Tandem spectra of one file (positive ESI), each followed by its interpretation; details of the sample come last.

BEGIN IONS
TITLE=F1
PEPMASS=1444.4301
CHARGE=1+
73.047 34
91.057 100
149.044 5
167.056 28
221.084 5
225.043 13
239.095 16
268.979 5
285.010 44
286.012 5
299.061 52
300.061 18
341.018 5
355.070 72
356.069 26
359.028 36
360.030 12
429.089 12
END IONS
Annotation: Reads as siloxane background ion. Estimated probability 0.95. RT = 410 s

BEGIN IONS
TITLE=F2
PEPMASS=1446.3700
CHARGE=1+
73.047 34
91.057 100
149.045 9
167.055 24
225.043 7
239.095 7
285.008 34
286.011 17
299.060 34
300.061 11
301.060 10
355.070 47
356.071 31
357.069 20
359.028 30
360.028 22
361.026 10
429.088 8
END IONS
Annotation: Reads as siloxane background ion. Estimated probability 0.95. RT = 424 s

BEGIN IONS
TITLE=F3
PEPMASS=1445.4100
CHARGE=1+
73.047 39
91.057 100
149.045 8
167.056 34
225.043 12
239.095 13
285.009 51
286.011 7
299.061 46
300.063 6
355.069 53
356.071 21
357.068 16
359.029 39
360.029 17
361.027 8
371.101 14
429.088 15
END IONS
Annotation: Reads as siloxane background ion. Estimated probability 0.95. RT = 426 s

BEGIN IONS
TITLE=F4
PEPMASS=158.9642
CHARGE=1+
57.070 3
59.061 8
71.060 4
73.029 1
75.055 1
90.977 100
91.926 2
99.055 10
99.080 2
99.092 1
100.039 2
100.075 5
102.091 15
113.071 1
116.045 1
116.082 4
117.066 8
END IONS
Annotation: Reads as inorganic or metal-containing ion. This scan alone may not settle the call. Estimated probability 0.74. RT = 441 s

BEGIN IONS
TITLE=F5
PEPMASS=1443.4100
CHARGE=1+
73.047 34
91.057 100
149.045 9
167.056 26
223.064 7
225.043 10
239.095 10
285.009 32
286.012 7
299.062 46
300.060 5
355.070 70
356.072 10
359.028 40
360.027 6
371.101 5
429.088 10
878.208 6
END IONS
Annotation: Reads as siloxane background ion. Estimated probability 0.95. RT = 444 s

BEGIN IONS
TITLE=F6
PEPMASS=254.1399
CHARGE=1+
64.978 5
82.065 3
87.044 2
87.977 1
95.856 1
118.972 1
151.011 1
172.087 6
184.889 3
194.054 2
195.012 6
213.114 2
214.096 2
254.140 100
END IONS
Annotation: Low-mass fragments fit 87.044 C4H7O2+, 82.065 C5H8N+. Formula: undetermined. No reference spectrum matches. RT = 444 s

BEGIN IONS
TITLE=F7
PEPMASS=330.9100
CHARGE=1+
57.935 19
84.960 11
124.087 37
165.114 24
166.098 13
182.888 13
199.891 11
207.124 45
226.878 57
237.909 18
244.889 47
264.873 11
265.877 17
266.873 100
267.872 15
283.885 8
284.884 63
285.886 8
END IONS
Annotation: Reads as inorganic or metal-containing ion. Estimated probability 0.80. RT = 466 s

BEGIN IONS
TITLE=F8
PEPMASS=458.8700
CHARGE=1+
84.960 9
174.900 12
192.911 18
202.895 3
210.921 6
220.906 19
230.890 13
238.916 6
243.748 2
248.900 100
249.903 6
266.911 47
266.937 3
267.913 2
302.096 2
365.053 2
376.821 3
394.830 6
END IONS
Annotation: Reads as inorganic or metal-containing ion. Estimated probability 0.80. RT = 469 s

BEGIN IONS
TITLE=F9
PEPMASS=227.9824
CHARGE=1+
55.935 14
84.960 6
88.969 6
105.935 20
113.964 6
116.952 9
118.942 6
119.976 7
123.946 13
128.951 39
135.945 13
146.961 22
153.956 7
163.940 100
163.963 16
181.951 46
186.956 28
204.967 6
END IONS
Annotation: Reads as inorganic or metal-containing ion. Estimated probability 0.80. RT = 471 s

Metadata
Organism or sample type: Mus musculus
Instrument: Q Exactive
Study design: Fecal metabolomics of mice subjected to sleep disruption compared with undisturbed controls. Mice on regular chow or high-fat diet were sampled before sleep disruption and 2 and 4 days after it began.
Preparation in this study: Fecal samples extracted and analysed by C18 reversed-phase UHPLC on a Thermo Q Exactive, positive-mode LC-MS/MS.
Medium: high-fat diet
Method: C18 RP UHPLC, Q Exactive, positive mode
Time: day 4 of sleep disruption
Treatment: sleep disruption
Strain: C57BL/6N
Latitude and longitude as deposited: 42.06 N, 87.67 W
Material: feces
Dataset: ONR MouseStudy
Accession: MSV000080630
